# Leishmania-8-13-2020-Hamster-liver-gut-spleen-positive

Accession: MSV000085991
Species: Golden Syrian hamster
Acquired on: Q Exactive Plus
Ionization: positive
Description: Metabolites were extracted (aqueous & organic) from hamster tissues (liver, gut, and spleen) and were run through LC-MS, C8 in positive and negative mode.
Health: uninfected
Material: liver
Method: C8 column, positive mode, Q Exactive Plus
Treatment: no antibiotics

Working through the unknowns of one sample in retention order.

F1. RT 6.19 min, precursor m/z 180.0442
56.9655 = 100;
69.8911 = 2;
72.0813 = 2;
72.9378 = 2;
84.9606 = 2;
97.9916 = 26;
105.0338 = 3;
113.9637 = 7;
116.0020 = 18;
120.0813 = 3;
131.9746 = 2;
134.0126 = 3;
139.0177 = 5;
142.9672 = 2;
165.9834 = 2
Reads as calcium adduct ion (CaC6H10N3O+).

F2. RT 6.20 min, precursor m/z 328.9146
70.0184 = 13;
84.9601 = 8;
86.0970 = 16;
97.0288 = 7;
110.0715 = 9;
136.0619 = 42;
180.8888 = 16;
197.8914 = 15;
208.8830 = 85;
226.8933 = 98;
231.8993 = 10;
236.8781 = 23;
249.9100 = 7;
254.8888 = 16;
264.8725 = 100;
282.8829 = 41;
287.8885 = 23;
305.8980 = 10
Reads as inorganic or metal-containing ion.

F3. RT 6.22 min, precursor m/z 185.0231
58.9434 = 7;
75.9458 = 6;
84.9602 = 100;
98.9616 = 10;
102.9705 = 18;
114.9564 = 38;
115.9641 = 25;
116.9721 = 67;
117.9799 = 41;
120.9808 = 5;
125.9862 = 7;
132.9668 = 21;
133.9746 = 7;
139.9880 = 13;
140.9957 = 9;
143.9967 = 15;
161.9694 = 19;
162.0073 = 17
Reads as inorganic or metal-containing ion.
